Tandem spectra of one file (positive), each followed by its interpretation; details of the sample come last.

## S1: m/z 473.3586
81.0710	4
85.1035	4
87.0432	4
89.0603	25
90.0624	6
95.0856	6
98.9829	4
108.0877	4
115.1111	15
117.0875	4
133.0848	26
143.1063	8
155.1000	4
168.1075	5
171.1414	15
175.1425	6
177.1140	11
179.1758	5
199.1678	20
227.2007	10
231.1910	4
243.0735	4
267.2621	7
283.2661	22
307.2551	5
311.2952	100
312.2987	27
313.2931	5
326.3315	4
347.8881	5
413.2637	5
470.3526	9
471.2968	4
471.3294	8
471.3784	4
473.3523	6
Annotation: By mass alone: 95.0856 C7H11+, 89.0603 C4H9O2+. Commonly read as 89.0603 (polyethylene glycol unit), though other structures fit. Ranked ion formulas (unconfirmed): C25H49N2O6+ 0.23. Elutes at 7.9 min.

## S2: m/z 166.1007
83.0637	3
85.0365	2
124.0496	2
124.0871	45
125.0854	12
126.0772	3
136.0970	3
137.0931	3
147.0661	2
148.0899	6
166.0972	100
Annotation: Neutral losses: H2O to 148.0899. Elutes at 9.5 min.

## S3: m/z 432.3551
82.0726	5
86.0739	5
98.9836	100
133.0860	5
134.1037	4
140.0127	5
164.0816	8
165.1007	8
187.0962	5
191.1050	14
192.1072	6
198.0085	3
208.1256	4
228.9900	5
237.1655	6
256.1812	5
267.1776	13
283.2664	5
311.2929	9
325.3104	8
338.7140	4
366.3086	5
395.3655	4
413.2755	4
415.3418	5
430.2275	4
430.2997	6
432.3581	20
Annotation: Tentative composition C28H47O3+. What was isolated is the M+1 isotope of that ion. Elutes at 8.4 min.

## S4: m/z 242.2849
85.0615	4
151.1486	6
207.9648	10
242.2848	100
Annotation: Tentative composition C16H36N+. This scan alone may not settle the call. Elutes at 8.1 min.

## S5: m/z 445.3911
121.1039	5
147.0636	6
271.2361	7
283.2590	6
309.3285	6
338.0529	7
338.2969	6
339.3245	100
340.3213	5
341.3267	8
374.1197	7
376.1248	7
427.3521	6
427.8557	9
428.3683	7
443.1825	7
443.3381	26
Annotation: Tentative composition C26H53O5+. This scan alone may not settle the call. Elutes at 8.7 min.
Chance of each structure for C26H52O5 [M+H]+: 8% 2-[2-(2-hydroxyethoxy)ethoxy]ethyl icosanoate, CCCCCCCCCCCCCCCCCCCC(=O)OCCOCCOCCO | 3% CCCCC(CC)CC(CC)(CC(CC)CCCC)C(=O)OCCOCCOCCO | 89% other

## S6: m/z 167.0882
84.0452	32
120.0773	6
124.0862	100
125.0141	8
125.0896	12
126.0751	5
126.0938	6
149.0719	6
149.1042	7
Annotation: Unknown. Elutes at 9.5 min.

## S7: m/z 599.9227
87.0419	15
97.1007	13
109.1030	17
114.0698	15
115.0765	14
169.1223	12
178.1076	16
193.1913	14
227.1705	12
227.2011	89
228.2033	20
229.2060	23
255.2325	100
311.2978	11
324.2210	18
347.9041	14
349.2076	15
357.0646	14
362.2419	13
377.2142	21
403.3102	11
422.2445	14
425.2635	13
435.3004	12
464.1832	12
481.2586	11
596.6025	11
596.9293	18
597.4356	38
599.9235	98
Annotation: By mass alone: 169.1223 C10H17O2+, 97.1007 C7H13+. Elutes at 9.0 min.

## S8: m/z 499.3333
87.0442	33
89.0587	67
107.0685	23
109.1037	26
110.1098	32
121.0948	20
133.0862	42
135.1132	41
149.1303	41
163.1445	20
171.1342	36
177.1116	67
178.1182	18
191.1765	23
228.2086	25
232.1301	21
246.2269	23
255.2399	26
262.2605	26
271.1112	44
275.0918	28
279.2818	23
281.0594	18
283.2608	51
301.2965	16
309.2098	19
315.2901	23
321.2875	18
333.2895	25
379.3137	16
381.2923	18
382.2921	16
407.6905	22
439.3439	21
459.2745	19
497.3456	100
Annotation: By mass alone: 89.0587 C4H9O2+, 87.0442 C4H7O2+. Commonly read as 89.0587 (polyethylene glycol unit), though other structures fit. Elutes at 7.4 min.

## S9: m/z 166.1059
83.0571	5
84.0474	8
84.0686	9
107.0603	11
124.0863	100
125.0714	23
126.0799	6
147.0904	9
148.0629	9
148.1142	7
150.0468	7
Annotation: Unknown. Elutes at 9.6 min.

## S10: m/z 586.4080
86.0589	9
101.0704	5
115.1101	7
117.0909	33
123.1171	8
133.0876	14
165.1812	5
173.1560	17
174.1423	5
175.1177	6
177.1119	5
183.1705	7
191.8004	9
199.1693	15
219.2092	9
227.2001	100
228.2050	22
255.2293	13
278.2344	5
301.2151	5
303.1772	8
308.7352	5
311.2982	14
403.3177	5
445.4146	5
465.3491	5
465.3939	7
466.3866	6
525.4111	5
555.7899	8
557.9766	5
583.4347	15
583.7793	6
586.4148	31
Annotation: By mass alone: 123.1171 C9H15+, 86.0589 C4H8NO+. Elutes at 8.5 min.

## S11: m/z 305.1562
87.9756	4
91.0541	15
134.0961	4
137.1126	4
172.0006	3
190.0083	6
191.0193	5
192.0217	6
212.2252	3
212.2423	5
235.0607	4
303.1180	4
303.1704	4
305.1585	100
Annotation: By mass alone: 134.0961 C9H12N+, 91.0541 C7H7+. Commonly read as 91.0541 (benzyl or tropylium), though other structures fit. Elutes at 10.5 min.

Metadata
Organism or sample type: Homo sapiens
MS platform: maXis impact HD
Study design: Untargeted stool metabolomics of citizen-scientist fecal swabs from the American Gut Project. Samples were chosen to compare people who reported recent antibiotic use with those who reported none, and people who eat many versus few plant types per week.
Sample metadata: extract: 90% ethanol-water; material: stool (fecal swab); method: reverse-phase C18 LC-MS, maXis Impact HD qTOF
Data set: American Gut Phase 1 - Metabolomics
MassIVE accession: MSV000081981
